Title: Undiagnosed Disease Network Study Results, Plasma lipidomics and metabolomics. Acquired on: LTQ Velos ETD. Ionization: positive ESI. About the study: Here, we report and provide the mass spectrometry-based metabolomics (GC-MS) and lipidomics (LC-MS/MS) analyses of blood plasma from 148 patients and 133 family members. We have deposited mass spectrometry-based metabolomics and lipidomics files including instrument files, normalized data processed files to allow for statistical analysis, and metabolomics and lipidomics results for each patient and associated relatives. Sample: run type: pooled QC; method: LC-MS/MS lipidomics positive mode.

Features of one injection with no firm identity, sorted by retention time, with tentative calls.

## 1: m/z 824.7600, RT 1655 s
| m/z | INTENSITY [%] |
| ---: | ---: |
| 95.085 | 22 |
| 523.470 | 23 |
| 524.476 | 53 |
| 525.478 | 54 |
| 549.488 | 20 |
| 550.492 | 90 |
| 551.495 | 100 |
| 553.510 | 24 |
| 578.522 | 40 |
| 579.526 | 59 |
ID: Best ion formula, uncertain: C51H100NO6+. What was isolated is the M+2 isotope of that ion.

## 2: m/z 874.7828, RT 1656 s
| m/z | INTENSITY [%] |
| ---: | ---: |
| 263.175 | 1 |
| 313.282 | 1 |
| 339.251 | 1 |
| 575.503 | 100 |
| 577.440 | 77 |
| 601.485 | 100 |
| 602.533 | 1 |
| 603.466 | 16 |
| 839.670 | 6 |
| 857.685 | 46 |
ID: Best ion formula, uncertain: C55H104NO6+. Much of the strong signal is not assigned to this ion.

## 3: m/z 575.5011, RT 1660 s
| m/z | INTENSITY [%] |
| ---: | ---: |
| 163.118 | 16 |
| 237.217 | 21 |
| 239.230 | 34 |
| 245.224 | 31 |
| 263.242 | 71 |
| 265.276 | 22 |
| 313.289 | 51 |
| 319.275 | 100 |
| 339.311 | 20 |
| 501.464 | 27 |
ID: The ion is C37H67O4+. A better scan would help confirm this. Much of the strong signal is not assigned to this ion.

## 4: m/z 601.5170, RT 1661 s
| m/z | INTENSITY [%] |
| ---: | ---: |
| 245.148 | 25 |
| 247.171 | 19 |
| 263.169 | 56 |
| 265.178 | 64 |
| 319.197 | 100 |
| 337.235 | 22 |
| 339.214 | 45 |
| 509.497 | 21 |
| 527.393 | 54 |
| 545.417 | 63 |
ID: Best ion formula, uncertain: C39H69O4+. A better scan would help confirm this. Much of the strong signal is not assigned to this ion.

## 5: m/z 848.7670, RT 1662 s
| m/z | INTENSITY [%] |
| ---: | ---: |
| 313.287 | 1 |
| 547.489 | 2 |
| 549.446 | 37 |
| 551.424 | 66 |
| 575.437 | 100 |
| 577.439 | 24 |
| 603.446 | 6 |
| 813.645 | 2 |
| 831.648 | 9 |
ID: The ion is C53H102NO6+. A better scan would help confirm this. Much of the strong signal is not assigned to this ion.

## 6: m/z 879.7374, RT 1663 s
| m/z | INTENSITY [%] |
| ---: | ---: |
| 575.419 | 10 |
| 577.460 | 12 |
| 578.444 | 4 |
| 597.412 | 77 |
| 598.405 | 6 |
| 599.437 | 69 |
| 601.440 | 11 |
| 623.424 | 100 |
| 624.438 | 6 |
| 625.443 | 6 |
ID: The ion is C55H100NaO6+. A better scan would help confirm this.

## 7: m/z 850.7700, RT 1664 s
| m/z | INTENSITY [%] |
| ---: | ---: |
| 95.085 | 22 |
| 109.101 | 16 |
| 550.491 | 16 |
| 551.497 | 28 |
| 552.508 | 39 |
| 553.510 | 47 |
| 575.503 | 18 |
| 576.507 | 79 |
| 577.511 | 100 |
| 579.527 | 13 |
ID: Low-mass fragments fit 109.101 C8H13+, 95.085 C7H11+.

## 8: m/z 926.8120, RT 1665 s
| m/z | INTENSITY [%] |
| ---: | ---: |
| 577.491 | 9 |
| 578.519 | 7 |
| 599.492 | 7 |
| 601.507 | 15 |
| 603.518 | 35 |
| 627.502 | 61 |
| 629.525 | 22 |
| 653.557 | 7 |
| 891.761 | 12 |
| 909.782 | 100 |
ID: Best ion formula, uncertain: C59H108NO6+. A better scan would help confirm this.
